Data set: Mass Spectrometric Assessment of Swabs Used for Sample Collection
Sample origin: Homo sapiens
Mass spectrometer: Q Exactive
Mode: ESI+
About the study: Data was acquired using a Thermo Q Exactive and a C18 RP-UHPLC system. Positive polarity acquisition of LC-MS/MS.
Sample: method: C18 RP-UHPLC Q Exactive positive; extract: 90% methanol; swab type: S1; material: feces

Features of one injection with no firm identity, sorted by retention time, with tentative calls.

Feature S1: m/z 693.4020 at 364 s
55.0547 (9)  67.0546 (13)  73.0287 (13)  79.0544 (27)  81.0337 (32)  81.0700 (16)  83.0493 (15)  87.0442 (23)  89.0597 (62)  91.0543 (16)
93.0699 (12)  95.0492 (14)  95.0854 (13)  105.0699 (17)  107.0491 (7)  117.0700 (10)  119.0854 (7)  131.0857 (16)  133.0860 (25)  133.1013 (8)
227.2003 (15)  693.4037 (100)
[M+Na]+ of C32H62O14; best candidate, uncertain: CCCCCCCCCC(=O)OCCOCCOCCOCCOCCOCCOCCOCCOCCOCCOCC(=O)O.
Peak formulas, by exact mass: 693.4037 precursor; 227.2003 C14H27O2+; 119.0854 C9H11+; 117.0700 C9H9+; 107.0491 C7H7O+; 105.0699 C8H9+; 95.0854 C7H11+; 95.0492 C6H7O+; 93.0699 C7H9+; 91.0543 C7H7+; 89.0597 C4H9O2+; 87.0442 C4H7O2+; 83.0493 C5H7O+; 81.0700 C6H9+; 81.0337 C5H5O+; 79.0544 C6H7+; 73.0287 C3H5O2+; 67.0546 C5H7+; 55.0547 C4H7+
Possible structures for C32H62O14 [M+Na]+ (probability): CCCCCCCCCC(=O)OCCOCCOCCOCCOCCOCCOCCOCCOCCOCCOCC(=O)O, p=0.56; other, p=0.44

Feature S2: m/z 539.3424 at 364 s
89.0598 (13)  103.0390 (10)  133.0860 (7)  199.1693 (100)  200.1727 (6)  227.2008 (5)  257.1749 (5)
Ranked ion formulas (unconfirmed): C26H51O11+, score 0.67. If right, neutral C26H50O11, [M+H]+. If C26H51O11+: assigned ions: 257.1749 C14H25O4+, 227.2008 C14H27O2+, 199.1693 C12H23O2+, 103.0390 C4H7O3+, 89.0598 C4H9O2+.

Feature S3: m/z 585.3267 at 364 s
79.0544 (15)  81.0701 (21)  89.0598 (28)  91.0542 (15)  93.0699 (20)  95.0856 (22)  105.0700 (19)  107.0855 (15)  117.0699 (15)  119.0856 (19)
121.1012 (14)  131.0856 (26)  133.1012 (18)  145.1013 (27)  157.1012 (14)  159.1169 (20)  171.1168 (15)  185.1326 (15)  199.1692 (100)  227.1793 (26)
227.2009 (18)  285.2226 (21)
Ranked ion formulas (unconfirmed): C30H49O11+, score 0.82. If C30H49O11+: assigned ions: 227.2009 C14H27O2+, 227.1793 C17H23+, 199.1692 C12H23O2+, 185.1326 C14H17+, 171.1168 C13H15+, 159.1169 C12H15+, 157.1012 C12H13+, 145.1013 C11H13+, 121.1012 C9H13+, 119.0856 C9H11+, 117.0699 C9H9+, 107.0855 C8H11+, 105.0700 C8H9+, 95.0856 C7H11+, 93.0699 C7H9+, 91.0542 C7H7+, 89.0598 C4H9O2+, 81.0701 C6H9+, 79.0544 C6H7+.

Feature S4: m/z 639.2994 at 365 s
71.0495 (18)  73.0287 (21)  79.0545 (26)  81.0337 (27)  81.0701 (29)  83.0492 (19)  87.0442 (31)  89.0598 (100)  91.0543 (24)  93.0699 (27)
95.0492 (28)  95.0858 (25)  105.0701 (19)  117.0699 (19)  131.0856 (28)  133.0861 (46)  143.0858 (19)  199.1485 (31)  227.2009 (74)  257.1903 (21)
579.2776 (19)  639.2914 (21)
Ranked ion formulas (unconfirmed): C32H47O13+, score 0.72. If right, neutral C32H46O13, [M+H]+. If C32H47O13+: main product ions: 257.1903 C18H25O+, 227.2009 C14H27O2+, 199.1485 C15H19+, 143.0858 C11H11+, 117.0699 C9H9+, 105.0701 C8H9+, 95.0858 C7H11+, 95.0492 C6H7O+, 93.0699 C7H9+, 91.0543 C7H7+, 89.0598 C4H9O2+, 87.0442 C4H7O2+, 83.0492 C5H7O+, 81.0701 C6H9+, 81.0337 C5H5O+, 79.0545 C6H7+, 73.0287 C3H5O2+, 71.0495 C4H7O+.

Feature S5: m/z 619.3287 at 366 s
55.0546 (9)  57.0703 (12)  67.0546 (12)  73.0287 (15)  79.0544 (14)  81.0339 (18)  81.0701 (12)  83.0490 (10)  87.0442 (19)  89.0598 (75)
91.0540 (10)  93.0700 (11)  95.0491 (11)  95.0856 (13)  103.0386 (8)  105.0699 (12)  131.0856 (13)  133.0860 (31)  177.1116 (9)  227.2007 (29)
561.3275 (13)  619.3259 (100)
Small ions: 105.0699 C8H9+, 103.0386 C4H7O3+, 95.0856 C7H11+, 95.0491 C6H7O+, 93.0700 C7H9+, 91.0540 C7H7+, 89.0598 C4H9O2+, 87.0442 C4H7O2+, 83.0490 C5H7O+, 81.0701 C6H9+, 81.0339 C5H5O+, 79.0544 C6H7+, 73.0287 C3H5O2+, 67.0546 C5H7+, 57.0703 C4H9+, 55.0546 C4H7+. Possible markers: 89.0598 (polyethylene glycol unit). Ranked ion formulas (unconfirmed): C28H52NaO13+, score 0.10.

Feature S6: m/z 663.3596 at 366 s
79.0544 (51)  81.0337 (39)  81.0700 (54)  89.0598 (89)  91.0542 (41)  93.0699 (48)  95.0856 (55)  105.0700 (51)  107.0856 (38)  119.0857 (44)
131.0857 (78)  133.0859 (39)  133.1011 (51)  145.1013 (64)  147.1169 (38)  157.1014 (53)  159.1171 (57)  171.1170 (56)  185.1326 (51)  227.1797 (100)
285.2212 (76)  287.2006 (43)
Small ions: 171.1170 C13H15+, 159.1171 C12H15+, 157.1014 C12H13+, 147.1169 C11H15+, 145.1013 C11H13+, 119.0857 C9H11+, 107.0856 C8H11+, 105.0700 C8H9+, 95.0856 C7H11+, 93.0699 C7H9+, 91.0542 C7H7+, 89.0598 C4H9O2+, 81.0700 C6H9+, 81.0337 C5H5O+, 79.0544 C6H7+. Possible markers: 91.0542 (benzyl or tropylium), 89.0598 (polyethylene glycol unit). Ranked ion formulas (unconfirmed): C32H55O14+, score 0.24.

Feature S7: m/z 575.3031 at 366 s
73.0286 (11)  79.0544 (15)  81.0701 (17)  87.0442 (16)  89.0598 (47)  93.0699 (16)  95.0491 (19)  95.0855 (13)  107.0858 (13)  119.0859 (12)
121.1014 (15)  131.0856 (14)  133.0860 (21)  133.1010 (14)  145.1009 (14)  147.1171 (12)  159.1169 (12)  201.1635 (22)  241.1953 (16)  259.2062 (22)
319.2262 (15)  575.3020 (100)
Small ions: 159.1169 C12H15+, 147.1171 C11H15+, 145.1009 C11H13+, 121.1014 C9H13+, 119.0859 C9H11+, 107.0858 C8H11+, 95.0855 C7H11+, 95.0491 C6H7O+, 93.0699 C7H9+, 89.0598 C4H9O2+, 87.0442 C4H7O2+, 81.0701 C6H9+, 79.0544 C6H7+, 73.0286 C3H5O2+. Possible markers: 89.0598 (polyethylene glycol unit). Ranked ion formulas (unconfirmed): C28H47O12+, score 0.31; C32H47O7S+, score 0.19.

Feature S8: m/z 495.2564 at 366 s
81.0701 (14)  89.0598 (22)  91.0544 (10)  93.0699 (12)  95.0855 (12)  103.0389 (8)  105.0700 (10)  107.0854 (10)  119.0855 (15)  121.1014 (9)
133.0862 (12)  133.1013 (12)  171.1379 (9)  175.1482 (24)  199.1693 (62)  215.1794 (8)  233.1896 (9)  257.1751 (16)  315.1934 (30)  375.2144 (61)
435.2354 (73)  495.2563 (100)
C24H40NaO9+; most likely C24H40O9 as [M+Na]+. No structure assigned.
Peak formulas, by exact mass: 495.2563 precursor; 435.2354 C22H36NaO7+ (loss of C2H4O2); 375.2144 C20H32NaO5+; 315.1934 C18H28NaO3+; 257.1751 C14H25O4+; 233.1896 C16H25O+; 215.1794 C16H23+; 199.1693 C12H23O2+; 175.1482 C13H19+; 171.1379 C10H19O2+; 121.1014 C9H13+; 119.0855 C9H11+; 107.0854 C8H11+; 105.0700 C8H9+; 103.0389 C4H7O3+; 95.0855 C7H11+; 93.0699 C7H9+; 91.0544 C7H7+; 89.0598 C4H9O2+; 81.0701 C6H9+

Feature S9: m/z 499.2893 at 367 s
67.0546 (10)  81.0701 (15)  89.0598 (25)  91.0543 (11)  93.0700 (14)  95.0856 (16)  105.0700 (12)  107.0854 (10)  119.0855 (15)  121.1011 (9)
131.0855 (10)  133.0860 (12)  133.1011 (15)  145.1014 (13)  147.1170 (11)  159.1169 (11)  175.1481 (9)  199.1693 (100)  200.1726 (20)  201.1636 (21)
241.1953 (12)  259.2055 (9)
Tentative composition C24H44NaO9+. Another ion of the same compound would help confirm this.
Peak formulas, by exact mass: 259.2055 C18H27O+; 241.1953 C18H25+; 201.1636 C15H21+; 199.1693 C12H23O2+; 175.1481 C13H19+; 159.1169 C12H15+; 147.1170 C11H15+; 145.1014 C11H13+; 121.1011 C9H13+; 119.0855 C9H11+; 107.0854 C8H11+; 105.0700 C8H9+; 95.0856 C7H11+; 93.0700 C7H9+; 91.0543 C7H7+; 89.0598 C4H9O2+; 81.0701 C6H9+; 67.0546 C5H7+

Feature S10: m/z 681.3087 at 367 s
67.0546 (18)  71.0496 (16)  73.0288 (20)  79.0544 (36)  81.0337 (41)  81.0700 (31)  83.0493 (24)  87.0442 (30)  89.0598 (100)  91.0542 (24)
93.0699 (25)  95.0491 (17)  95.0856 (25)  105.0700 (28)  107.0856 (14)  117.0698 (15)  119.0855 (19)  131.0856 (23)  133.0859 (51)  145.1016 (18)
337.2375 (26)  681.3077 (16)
Small ions: 145.1016 C11H13+, 119.0855 C9H11+, 117.0698 C9H9+, 107.0856 C8H11+, 105.0700 C8H9+, 95.0856 C7H11+, 95.0491 C6H7O+, 93.0699 C7H9+, 91.0542 C7H7+, 89.0598 C4H9O2+, 87.0442 C4H7O2+, 83.0493 C5H7O+, 81.0700 C6H9+, 81.0337 C5H5O+, 79.0544 C6H7+, 73.0288 C3H5O2+, 71.0496 C4H7O+, 67.0546 C5H7+. Possible markers: 91.0542 (benzyl or tropylium), 89.0598 (polyethylene glycol unit). Ranked ion formulas (unconfirmed): C27H54O17P+, score 0.25; C34H49O14+, score 0.18; C32H50NaO14+, score 0.13.

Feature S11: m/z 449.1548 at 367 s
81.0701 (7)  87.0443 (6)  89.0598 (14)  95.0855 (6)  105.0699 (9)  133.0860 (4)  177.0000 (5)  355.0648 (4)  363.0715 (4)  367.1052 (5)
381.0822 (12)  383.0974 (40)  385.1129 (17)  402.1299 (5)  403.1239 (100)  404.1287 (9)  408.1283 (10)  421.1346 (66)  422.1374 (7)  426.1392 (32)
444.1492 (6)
Small ions: 105.0699 C8H9+, 95.0855 C7H11+, 89.0598 C4H9O2+, 87.0443 C4H7O2+, 81.0701 C6H9+.

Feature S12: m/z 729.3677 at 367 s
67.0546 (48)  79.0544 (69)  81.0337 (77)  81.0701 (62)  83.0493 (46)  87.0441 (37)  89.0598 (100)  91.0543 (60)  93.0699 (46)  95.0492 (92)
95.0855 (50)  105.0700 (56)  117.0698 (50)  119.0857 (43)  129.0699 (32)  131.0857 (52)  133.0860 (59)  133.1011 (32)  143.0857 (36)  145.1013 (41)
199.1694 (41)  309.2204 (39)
Ranked ion formulas (unconfirmed): C36H57O15+, score 0.75. If right, neutral C36H56O15, [M+H]+. If C36H57O15+: fragment formulas: 309.2204 C22H29O+, 199.1694 C12H23O2+, 145.1013 C11H13+, 143.0857 C11H11+, 129.0699 C10H9+, 119.0857 C9H11+, 117.0698 C9H9+, 105.0700 C8H9+, 95.0855 C7H11+, 95.0492 C6H7O+, 93.0699 C7H9+, 91.0543 C7H7+, 89.0598 C4H9O2+, 87.0441 C4H7O2+, 83.0493 C5H7O+, 81.0701 C6H9+, 81.0337 C5H5O+, 79.0544 C6H7+, 67.0546 C5H7+.

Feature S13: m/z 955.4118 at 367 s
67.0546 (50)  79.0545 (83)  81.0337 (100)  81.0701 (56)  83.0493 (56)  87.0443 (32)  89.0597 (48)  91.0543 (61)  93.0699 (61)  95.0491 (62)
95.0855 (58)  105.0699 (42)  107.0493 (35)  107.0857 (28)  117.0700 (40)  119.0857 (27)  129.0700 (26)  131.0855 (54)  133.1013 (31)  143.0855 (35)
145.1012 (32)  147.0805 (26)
Small ions: 145.1012 C11H13+, 143.0855 C11H11+, 129.0700 C10H9+, 119.0857 C9H11+, 117.0700 C9H9+, 107.0857 C8H11+, 107.0493 C7H7O+, 105.0699 C8H9+, 95.0855 C7H11+, 95.0491 C6H7O+, 93.0699 C7H9+, 91.0543 C7H7+, 89.0597 C4H9O2+, 87.0443 C4H7O2+, 83.0493 C5H7O+, 81.0701 C6H9+, 81.0337 C5H5O+, 79.0545 C6H7+, 67.0546 C5H7+. Possible markers: 91.0543 (benzyl or tropylium), 89.0597 (polyethylene glycol unit).

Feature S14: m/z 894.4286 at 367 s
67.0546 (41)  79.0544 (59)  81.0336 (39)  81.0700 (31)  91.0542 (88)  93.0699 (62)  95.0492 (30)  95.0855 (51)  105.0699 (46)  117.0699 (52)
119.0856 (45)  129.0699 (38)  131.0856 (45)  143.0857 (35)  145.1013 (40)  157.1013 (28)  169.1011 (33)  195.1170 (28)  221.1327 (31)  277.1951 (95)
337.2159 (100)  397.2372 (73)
Small ions: 169.1011 C13H13+, 157.1013 C12H13+, 145.1013 C11H13+, 143.0857 C11H11+, 129.0699 C10H9+, 119.0856 C9H11+, 117.0699 C9H9+, 105.0699 C8H9+, 95.0855 C7H11+, 95.0492 C6H7O+, 93.0699 C7H9+, 91.0542 C7H7+, 81.0700 C6H9+, 81.0336 C5H5O+, 79.0544 C6H7+, 67.0546 C5H7+. Possible markers: 91.0542 (benzyl or tropylium).

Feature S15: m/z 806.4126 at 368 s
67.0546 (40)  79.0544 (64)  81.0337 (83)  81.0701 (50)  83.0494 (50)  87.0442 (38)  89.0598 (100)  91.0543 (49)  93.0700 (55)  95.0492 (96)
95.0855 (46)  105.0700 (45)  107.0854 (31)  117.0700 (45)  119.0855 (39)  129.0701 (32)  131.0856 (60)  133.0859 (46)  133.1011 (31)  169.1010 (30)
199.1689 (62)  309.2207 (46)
Small ions: 169.1010 C13H13+, 129.0701 C10H9+, 119.0855 C9H11+, 117.0700 C9H9+, 107.0854 C8H11+, 105.0700 C8H9+, 95.0855 C7H11+, 95.0492 C6H7O+, 93.0700 C7H9+, 91.0543 C7H7+, 89.0598 C4H9O2+, 87.0442 C4H7O2+, 83.0494 C5H7O+, 81.0701 C6H9+, 81.0337 C5H5O+, 79.0544 C6H7+, 67.0546 C5H7+. Possible markers: 91.0543 (benzyl or tropylium), 89.0598 (polyethylene glycol unit).
